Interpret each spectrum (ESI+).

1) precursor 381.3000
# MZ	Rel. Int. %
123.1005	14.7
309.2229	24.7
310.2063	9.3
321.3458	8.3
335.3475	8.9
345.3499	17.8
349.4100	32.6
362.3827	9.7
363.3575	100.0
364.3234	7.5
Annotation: Best ion formula, uncertain: C21H42NaO4+. A better scan would help confirm this. Observed at 1970 s.

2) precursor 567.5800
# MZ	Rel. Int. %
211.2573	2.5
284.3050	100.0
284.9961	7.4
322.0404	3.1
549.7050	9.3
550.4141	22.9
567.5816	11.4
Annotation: Composition C36H75N2O2+; not identified further. A better scan would help confirm this. Observed at 1976 s.

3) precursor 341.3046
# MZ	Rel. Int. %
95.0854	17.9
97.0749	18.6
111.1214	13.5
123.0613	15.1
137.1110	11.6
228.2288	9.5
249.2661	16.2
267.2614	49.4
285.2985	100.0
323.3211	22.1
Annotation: Composition C21H41O3+; not identified further. A better scan would help confirm this. Observed at 1972 s.

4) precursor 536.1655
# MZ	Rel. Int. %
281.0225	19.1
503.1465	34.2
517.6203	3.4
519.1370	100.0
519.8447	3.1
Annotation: Reads as siloxane background ion. A better scan would help confirm this. Observed at 1982 s.

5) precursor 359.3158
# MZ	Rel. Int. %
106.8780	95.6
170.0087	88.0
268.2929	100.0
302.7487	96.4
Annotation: Best ion formula, uncertain: C21H43O4+. Observed at 1987 s.

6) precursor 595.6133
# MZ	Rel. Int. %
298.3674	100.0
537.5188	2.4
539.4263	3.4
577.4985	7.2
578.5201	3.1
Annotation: Best ion formula, uncertain: C38H79N2O2+. Much of the strong signal is not assigned to this ion. Observed at 1986 s.

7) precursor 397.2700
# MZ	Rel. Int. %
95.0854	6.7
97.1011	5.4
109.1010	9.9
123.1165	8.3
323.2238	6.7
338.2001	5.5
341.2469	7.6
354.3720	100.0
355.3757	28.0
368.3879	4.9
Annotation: By mass alone: 123.1165 C9H15+, 109.1010 C8H13+, 97.1011 C7H13+, 95.0854 C7H11+. No formula scored well. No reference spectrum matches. Observed at 1982 s.

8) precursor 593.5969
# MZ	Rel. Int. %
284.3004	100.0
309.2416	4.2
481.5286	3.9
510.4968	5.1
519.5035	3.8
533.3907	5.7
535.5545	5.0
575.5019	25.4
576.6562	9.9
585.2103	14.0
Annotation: Best ion formula, uncertain: C38H77N2O2+. A better scan would help confirm this. Much of the strong signal is not assigned to this ion. Observed at 1965 s.

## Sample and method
Species: Homo sapiens
MS platform: LTQ Orbitrap Velos
Study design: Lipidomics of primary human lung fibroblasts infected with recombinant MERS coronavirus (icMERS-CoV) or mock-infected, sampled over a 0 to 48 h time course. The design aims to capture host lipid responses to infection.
Material: primary lung fibroblasts
Treatment: icMERS-CoV infection
Method: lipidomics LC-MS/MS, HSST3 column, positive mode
Time: 12 h
Title: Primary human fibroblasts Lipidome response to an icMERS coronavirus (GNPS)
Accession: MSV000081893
